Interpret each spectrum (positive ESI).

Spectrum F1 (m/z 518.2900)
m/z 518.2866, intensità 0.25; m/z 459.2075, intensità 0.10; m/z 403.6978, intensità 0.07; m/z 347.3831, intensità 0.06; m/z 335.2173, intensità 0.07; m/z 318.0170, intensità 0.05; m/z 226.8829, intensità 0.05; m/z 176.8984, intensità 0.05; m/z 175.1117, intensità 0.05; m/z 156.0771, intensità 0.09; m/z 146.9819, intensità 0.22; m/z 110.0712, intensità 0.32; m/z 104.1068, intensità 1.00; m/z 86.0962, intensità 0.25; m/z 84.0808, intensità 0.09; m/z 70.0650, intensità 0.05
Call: Fragments with one fitting formula: 110.0712 C5H8N3+, 104.1068 C5H14NO+, 86.0962 C5H12N+, 84.0808 C5H10N+, 70.0650 C4H8N+. Elutes at 222 s.

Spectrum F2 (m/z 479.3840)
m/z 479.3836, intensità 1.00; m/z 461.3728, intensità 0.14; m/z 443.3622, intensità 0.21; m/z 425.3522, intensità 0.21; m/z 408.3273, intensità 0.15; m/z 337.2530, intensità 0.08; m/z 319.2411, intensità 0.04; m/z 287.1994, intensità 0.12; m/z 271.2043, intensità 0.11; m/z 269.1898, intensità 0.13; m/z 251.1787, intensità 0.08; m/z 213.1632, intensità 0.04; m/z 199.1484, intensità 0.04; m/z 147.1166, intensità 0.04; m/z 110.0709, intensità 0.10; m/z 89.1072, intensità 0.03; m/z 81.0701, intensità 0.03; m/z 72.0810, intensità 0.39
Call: Likely Putrescine-CA, CC(CCC(=O)NCCCCN)C1CCC2C3C(O)CC4CC(O)CCC4(C)C3CC(O)C12C or a close isomer (C28H50N2O4, [M+H]+). Likely class: Steroids and steroid derivatives. Estimated probability 0.86. Elutes at 246 s.
Fragment ions: 72.0810 C4H10N+; 81.0701 C6H9+; 89.1072 C4H13N2+; 147.1166 C11H15+; 199.1484 C15H19+; 213.1632 C16H21+; 251.1787 C19H23+; 408.3273 C28H42NO+ (loss of H9NO3); 425.3522 C28H45N2O+ (loss of 3 H2O); 443.3622 C28H47N2O2+ (loss of 2 H2O); 461.3728 C28H49N2O3+ (loss of H2O); 479.3836 precursor
Possible structures for C28H50N2O4 [M+H]+ (probability): Putrescine-CA, CC(CCC(=O)NCCCCN)C1CCC2C3C(O)CC4CC(O)CCC4(C)C3CC(O)C12C 0.23; CC(CCC(=O)NCCCCN)C1C(O)CC2C3C(O)CC4CC(O)CCC4(C)C3CCC21C (in silico) 0.06; not listed 0.71

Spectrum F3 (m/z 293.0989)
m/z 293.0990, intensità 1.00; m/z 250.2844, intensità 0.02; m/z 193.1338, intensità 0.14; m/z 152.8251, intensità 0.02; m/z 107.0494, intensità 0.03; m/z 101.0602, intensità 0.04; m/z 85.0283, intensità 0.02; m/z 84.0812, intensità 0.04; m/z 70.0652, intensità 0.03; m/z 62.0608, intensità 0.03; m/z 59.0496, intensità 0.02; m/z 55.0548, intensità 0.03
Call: Fragments with one fitting formula: 107.0494 C7H7O+, 101.0602 C5H9O2+, 85.0283 C4H5O2+, 84.0812 C5H10N+, 70.0652 C4H8N+, 62.0608 C2H8NO+, 59.0496 C3H7O+, 55.0548 C4H7+. Elutes at 151 s.

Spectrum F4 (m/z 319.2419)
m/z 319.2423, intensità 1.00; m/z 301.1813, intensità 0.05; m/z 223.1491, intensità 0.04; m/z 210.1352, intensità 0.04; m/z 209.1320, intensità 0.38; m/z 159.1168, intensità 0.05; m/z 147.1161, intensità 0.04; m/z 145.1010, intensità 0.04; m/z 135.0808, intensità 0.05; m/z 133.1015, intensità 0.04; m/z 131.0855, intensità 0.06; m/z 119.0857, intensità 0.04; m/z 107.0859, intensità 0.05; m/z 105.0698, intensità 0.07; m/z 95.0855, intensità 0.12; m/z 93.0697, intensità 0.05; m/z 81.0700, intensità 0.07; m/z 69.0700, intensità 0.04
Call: Ion formula probably C24H31+. A better scan would help confirm this. Estimated probability 0.69. Elutes at 260 s.
Fragment ions: 69.0700 C5H9+; 81.0700 C6H9+; 93.0697 C7H9+; 95.0855 C7H11+; 105.0698 C8H9+; 107.0859 C8H11+; 119.0857 C9H11+; 131.0855 C10H11+; 133.1015 C10H13+; 145.1010 C11H13+; 147.1161 C11H15+; 159.1168 C12H15+; 209.1320 C16H17+; 223.1491 C17H19+ (loss of C7H12); 319.2423 precursor

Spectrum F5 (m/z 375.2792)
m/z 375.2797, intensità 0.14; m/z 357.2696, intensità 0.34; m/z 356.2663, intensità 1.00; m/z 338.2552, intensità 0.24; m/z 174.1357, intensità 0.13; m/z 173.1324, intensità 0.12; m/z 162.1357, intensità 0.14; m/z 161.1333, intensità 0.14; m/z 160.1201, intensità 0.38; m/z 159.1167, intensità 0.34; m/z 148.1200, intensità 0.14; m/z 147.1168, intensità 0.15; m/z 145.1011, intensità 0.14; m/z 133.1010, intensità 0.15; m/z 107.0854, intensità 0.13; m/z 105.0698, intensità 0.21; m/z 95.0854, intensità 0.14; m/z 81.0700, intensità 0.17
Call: Fragments with one fitting formula: 173.1324 C13H17+, 159.1167 C12H15+, 147.1168 C11H15+, 145.1011 C11H13+, 133.1010 C10H13+, 107.0854 C8H11+, 105.0698 C8H9+, 95.0854 C7H11+, 81.0700 C6H9+. Elutes at 282 s.

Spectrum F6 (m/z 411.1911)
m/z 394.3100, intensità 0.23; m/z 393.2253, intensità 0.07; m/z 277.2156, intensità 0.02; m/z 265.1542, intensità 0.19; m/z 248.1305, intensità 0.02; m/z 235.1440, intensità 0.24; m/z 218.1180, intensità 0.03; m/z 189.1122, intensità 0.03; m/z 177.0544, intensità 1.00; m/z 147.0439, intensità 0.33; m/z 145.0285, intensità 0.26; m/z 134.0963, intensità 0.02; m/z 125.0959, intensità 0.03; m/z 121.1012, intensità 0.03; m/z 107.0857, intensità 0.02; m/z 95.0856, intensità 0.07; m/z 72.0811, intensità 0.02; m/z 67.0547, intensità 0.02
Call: [M+H]+ of C23H26N2O5; best candidate, uncertain: COc1cc(C=CC(=O)NCCCCNC(=O)C=Cc2ccc(O)cc2)ccc1O. Likely class: Cinnamic acids and derivatives. Estimated probability 0.70. Elutes at 226 s.
Fragment ions: 95.0856 C7H11+; 145.0285 C9H5O2+; 147.0439 C9H7O2+; 177.0544 C10H9O3+; 235.1440 C13H19N2O2+; 265.1542 C14H21N2O3+
Possible structures for C23H26N2O5 [M+H]+ (probability): COc1cc(C=CC(=O)NCCCCNC(=O)C=Cc2ccc(O)cc2)ccc1O 0.70; Coumaroyl feruloylputrescine, COc1cc(C=CC(=O)N(CCCCN)C(=O)C=Cc2ccc(O)cc2)ccc1O 0.04; not listed 0.26

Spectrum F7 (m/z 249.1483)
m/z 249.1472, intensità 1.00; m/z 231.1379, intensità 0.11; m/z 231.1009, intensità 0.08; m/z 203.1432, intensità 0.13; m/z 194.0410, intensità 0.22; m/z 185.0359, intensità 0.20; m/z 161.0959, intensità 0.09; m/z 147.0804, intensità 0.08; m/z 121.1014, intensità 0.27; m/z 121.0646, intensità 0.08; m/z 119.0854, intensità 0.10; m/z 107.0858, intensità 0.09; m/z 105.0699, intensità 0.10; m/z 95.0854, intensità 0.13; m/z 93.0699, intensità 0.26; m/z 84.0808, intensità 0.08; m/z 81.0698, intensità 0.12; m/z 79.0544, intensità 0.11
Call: Precursor loses H2O to 231.1379, CH2O2 to 203.1432. Fragments with one fitting formula: 121.1014 C9H13+, 119.0854 C9H11+, 107.0858 C8H11+, 105.0699 C8H9+, 95.0854 C7H11+, 93.0699 C7H9+, 84.0808 C5H10N+, 81.0698 C6H9+, 79.0544 C6H7+. Elutes at 207 s.

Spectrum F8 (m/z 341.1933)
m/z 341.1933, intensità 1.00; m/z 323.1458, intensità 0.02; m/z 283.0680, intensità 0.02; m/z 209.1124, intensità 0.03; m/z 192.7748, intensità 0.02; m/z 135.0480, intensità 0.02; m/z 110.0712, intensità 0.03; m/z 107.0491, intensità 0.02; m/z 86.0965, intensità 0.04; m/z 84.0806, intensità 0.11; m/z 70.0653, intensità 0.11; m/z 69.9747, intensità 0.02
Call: Fragments with one fitting formula: 110.0712 C5H8N3+, 107.0491 C7H7O+, 86.0965 C5H12N+, 84.0806 C5H10N+, 70.0653 C4H8N+. Elutes at 166 s.

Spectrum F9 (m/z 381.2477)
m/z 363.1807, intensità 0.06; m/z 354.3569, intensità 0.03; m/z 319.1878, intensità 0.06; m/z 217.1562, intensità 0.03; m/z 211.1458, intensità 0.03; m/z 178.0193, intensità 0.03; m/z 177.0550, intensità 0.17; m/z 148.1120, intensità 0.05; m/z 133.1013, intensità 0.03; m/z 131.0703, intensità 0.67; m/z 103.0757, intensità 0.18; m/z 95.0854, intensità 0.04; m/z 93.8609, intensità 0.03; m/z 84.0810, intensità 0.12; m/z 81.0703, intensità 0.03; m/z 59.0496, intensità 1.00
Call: Fragments with one fitting formula: 131.0703 C6H11O3+, 103.0757 C5H11O2+, 84.0810 C5H10N+, 59.0496 C3H7O+. Elutes at 236 s.

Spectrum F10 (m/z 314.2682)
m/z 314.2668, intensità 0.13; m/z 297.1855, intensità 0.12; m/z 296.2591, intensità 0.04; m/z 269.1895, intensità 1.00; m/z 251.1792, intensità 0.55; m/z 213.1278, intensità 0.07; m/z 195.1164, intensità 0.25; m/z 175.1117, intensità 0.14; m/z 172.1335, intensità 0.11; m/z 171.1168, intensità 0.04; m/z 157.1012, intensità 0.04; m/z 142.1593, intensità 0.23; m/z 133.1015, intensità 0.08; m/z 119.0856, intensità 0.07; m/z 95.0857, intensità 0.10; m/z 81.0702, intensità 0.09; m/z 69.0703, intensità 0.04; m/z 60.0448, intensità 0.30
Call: Ion formula C18H36NO3+; adduct and structure open. A better scan would help confirm this. Much of the strong signal is not assigned to this ion. Elutes at 276 s.

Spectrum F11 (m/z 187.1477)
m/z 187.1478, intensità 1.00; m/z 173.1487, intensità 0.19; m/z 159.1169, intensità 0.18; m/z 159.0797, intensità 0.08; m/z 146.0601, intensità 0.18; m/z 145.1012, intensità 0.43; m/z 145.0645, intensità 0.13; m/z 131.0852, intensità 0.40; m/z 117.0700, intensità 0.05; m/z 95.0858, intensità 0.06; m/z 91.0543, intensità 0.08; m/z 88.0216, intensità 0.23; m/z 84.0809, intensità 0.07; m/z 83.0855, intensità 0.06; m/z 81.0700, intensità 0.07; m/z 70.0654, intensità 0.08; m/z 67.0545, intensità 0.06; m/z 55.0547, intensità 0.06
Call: Precursor loses C2H4 to 159.1169, C3H6 to 145.1012, C4H8 to 131.0852. Fragments with one fitting formula: 159.1169 C12H15+, 145.1012 C11H13+, 131.0852 C10H11+, 117.0700 C9H9+, 95.0858 C7H11+, 91.0543 C7H7+, 83.0855 C6H11+, 81.0700 C6H9+, 67.0545 C5H7+, 55.0547 C4H7+. Elutes at 198 s.

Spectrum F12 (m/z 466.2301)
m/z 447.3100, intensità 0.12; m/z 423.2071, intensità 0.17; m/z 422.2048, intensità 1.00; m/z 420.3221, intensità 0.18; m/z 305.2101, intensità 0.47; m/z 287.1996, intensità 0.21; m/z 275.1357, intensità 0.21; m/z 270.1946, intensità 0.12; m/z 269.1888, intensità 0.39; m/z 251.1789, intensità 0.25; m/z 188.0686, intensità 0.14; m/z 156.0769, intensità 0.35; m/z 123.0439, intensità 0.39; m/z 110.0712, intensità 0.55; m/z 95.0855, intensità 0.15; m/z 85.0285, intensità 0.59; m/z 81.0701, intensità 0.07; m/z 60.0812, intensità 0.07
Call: Fragments with one fitting formula: 110.0712 C5H8N3+, 95.0855 C7H11+, 85.0285 C4H5O2+, 81.0701 C6H9+, 60.0812 C3H10N+. Elutes at 284 s.

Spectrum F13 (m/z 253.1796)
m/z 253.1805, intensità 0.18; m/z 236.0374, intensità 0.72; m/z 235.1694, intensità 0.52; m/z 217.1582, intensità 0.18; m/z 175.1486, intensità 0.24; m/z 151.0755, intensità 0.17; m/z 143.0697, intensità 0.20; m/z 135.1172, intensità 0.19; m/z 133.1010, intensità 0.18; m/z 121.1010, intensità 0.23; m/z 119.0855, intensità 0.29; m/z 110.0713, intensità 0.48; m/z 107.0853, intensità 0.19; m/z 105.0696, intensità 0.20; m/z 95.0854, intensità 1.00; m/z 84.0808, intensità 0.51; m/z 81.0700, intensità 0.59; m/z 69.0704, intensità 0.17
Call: Precursor loses H2O to 235.1694, 2 H2O to 217.1582. Fragments with one fitting formula: 135.1172 C10H15+, 133.1010 C10H13+, 121.1010 C9H13+, 119.0855 C9H11+, 107.0853 C8H11+, 105.0696 C8H9+, 95.0854 C7H11+, 81.0700 C6H9+, 69.0704 C5H9+. Elutes at 158 s.

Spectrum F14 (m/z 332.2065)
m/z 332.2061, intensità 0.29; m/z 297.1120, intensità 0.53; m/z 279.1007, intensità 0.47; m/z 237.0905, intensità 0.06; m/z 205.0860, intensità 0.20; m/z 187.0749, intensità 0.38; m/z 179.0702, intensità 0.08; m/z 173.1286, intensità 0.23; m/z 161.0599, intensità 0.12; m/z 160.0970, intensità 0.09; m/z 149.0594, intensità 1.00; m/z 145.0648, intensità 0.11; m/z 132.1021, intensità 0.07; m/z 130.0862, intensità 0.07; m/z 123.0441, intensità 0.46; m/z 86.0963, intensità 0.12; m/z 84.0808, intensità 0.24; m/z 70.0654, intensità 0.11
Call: Ion formula probably C16H30NO6+. A better scan would help confirm this. Estimated probability 0.86. Elutes at 160 s.
Fragment ions: 70.0654 C4H8N+; 84.0808 C5H10N+; 86.0963 C5H12N+; 123.0441 C7H7O2+; 130.0862 C6H12NO2+; 132.1021 C6H14NO2+; 145.0648 C10H9O+; 149.0594 C9H9O2+; 160.0970 C7H14NO3+; 161.0599 C10H9O2+; 179.0702 C10H11O3+; 332.2061 precursor

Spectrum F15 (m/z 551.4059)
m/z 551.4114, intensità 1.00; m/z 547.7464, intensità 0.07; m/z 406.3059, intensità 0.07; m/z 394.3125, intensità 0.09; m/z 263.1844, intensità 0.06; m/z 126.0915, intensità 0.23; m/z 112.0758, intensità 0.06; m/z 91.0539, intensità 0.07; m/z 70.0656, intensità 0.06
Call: Fragments with one fitting formula: 126.0915 C7H12NO+, 112.0758 C6H10NO+, 91.0539 C7H7+, 70.0656 C4H8N+. Elutes at 248 s.

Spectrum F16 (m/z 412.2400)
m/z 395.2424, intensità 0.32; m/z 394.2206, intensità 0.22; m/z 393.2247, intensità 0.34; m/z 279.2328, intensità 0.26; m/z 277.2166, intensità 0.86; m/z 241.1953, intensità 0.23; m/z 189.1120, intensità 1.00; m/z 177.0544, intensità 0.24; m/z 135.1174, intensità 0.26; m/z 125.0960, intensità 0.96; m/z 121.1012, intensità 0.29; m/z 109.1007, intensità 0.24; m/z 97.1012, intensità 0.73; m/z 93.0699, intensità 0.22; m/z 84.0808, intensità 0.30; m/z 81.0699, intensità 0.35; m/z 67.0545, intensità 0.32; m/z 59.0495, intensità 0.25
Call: Fragments with one fitting formula: 135.1174 C10H15+, 125.0960 C8H13O+, 121.1012 C9H13+, 109.1007 C8H13+, 97.1012 C7H13+, 93.0699 C7H9+, 84.0808 C5H10N+, 81.0699 C6H9+, 67.0545 C5H7+, 59.0495 C3H7O+. Elutes at 222 s.

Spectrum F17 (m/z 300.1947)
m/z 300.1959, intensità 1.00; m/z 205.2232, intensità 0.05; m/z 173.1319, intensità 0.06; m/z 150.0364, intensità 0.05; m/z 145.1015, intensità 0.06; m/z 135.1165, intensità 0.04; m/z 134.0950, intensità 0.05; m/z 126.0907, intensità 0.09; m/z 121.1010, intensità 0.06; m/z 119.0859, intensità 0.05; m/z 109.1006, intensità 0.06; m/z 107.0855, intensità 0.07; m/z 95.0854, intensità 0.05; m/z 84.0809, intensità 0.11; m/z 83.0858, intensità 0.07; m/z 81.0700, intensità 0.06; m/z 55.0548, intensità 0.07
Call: Ion formula probably C19H26NO2+. Estimated probability 0.74. Elutes at 233 s.
Fragment ions: 55.0548 C4H7+; 81.0700 C6H9+; 83.0858 C6H11+; 84.0809 C5H10N+; 95.0854 C7H11+; 107.0855 C8H11+; 109.1006 C8H13+; 119.0859 C9H11+; 121.1010 C9H13+; 126.0907 C7H12NO+; 135.1165 C10H15+; 145.1015 C11H13+; 173.1319 C13H17+; 300.1959 precursor

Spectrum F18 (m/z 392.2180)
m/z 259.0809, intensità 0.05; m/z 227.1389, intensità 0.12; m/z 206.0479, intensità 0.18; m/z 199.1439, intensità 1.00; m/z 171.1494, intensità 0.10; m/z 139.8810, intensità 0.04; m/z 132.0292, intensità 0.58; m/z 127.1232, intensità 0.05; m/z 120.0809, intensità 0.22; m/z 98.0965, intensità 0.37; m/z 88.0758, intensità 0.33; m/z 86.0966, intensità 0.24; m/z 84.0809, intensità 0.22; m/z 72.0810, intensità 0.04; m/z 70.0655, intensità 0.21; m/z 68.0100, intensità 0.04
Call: Candidate ion formulas, none certain: C20H30N3O5+ 0.54. The first would be C20H29N3O5 as [M+H]+. Under C20H30N3O5+: fragment formulas: 227.1389 C11H19N2O3+, 199.1439 C10H19N2O2+, 171.1494 C9H19N2O+, 132.0292 C4H6NO4+, 127.1232 C7H15N2+, 120.0809 C8H10N+, 98.0965 C6H12N+, 88.0758 C4H10NO+, 86.0966 C5H12N+, 84.0809 C5H10N+, 72.0810 C4H10N+, 70.0655 C4H8N+. Elutes at 170 s.

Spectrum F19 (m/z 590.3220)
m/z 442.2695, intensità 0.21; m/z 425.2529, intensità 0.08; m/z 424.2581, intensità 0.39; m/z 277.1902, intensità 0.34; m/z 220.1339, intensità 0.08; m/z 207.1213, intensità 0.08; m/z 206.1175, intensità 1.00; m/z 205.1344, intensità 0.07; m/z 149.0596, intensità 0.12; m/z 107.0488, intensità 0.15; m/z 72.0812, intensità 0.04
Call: C34H44N3O6+; most likely C34H43N3O6 as [M+H]+. No structure assigned. A better scan would help confirm this. Estimated probability 0.84. Elutes at 237 s.
Fragment ions: 107.0488 C7H7O+; 149.0596 C9H9O2+; 205.1344 C12H17N2O+; 206.1175 C12H16NO2+; 220.1339 C13H18NO2+; 277.1902 C16H25N2O2+; 424.2581 C25H34N3O3+; 442.2695 C25H36N3O4+
Possible structures for C34H43N3O6 [M+H]+ (probability): O=C(CCc1ccc(O)cc1)NCCCCN(CCCNC(=O)CCc1ccc(O)cc1)C(=O)CCc1ccc(O)cc1 (in silico) 0.16; not listed 0.84

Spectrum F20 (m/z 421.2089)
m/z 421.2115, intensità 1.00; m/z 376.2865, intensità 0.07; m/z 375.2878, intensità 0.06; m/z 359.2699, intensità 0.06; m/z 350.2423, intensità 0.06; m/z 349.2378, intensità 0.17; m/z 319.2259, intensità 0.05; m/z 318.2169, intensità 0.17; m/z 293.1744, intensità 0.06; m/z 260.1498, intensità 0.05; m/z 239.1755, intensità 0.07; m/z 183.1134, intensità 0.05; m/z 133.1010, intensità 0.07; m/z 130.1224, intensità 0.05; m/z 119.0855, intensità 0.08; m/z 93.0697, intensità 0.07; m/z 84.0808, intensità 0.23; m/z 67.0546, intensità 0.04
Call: Fragments with one fitting formula: 133.1010 C10H13+, 119.0855 C9H11+, 93.0697 C7H9+, 84.0808 C5H10N+, 67.0546 C5H7+. Elutes at 224 s.

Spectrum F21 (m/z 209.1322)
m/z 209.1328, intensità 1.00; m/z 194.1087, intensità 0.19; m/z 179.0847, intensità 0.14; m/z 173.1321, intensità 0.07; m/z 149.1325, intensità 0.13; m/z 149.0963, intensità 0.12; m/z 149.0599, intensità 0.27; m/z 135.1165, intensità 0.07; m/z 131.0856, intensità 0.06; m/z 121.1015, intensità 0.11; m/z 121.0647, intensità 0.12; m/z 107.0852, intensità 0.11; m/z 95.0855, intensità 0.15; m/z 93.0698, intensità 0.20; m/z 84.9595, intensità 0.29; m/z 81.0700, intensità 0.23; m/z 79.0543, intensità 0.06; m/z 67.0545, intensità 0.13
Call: Ion formula probably C16H17+. Elutes at 278 s.

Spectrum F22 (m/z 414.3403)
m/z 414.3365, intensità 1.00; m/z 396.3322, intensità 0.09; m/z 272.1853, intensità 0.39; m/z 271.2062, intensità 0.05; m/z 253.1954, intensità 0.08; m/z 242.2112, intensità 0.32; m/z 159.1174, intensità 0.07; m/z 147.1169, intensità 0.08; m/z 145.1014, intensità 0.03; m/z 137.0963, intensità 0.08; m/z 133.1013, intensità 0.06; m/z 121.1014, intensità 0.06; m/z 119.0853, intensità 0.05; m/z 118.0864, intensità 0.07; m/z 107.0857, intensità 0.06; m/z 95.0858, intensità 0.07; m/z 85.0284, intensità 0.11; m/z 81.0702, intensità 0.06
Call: Fragments with one fitting formula: 159.1174 C12H15+, 147.1169 C11H15+, 145.1014 C11H13+, 137.0963 C9H13O+, 133.1013 C10H13+, 121.1014 C9H13+, 119.0853 C9H11+, 118.0864 C5H12NO2+, 107.0857 C8H11+, 95.0858 C7H11+, 85.0284 C4H5O2+, 81.0702 C6H9+. Elutes at 288 s.

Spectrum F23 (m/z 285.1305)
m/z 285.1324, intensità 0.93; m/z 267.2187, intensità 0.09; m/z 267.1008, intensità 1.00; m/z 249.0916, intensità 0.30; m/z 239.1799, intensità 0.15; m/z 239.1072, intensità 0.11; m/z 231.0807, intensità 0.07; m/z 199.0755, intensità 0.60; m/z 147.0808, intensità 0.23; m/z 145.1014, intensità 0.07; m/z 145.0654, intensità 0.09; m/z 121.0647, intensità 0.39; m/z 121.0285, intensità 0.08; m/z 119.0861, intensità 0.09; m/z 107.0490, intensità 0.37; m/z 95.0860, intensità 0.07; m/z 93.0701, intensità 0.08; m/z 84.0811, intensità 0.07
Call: Probably not a sample metabolite as such: calcium adduct ion, CaC12H25N2OS+. Estimated probability 0.51. Elutes at 189 s.

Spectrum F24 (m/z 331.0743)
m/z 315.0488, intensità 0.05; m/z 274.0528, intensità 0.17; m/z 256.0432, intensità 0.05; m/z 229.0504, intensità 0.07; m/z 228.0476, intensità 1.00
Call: Ion formula probably C16H15N2O4S+. Likely class: Carboxylic acids and derivatives. Estimated probability 0.70. Elutes at 261 s.
Fragment ions: 228.0476 C13H10NOS+; 256.0432 C14H10NO2S+ (loss of C2H5NO2); 274.0528 C14H12NO3S+ (loss of C2H3NO)
Possible structures for C16H14N2O4S [M+H]+ (probability): CC(C(=O)NCC(=O)O)c1ccc2oc(-c3cccs3)nc2c1 (in silico) 0.12; not listed 0.88

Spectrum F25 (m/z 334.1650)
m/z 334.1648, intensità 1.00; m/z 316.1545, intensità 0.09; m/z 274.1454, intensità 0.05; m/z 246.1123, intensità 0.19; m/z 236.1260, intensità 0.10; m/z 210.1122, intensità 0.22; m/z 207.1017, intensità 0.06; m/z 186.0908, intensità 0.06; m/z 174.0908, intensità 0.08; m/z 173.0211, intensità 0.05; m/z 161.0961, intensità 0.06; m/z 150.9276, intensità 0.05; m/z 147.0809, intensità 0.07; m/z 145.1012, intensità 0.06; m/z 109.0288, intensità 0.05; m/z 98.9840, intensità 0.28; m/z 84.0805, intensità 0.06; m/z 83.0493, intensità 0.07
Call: Ion formula probably C18H24NO5+. A better scan would help confirm this. Estimated probability 0.79. Elutes at 208 s.
Fragment ions: 83.0493 C5H7O+; 84.0805 C5H10N+; 109.0288 C6H5O2+; 145.1012 C11H13+; 147.0809 C10H11O+; 161.0961 C11H13O+; 174.0908 C11H12NO+; 186.0908 C12H12NO+; 207.1017 C12H15O3+; 210.1122 C11H16NO3+; 246.1123 C14H16NO3+ (loss of C4H8O2); 316.1545 C18H22NO4+ (loss of H2O); 334.1648 precursor

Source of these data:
Sample origin: Mus musculus
Acquired on: Q Exactive
Study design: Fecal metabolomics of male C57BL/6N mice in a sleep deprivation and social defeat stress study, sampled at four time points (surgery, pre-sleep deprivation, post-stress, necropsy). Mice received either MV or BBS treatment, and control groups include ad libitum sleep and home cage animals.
This injection: latitude and longitude as deposited: 42.06 N, 87.67 W; extract: methanol-water (1:1); sleep: sleep deprivation; material: stool; method: C18 reverse phase, positive mode, Q Exactive; treatment: MV; time: surgery; strain: C57BL/6N
Project: ONR Primary - Stool
Accession: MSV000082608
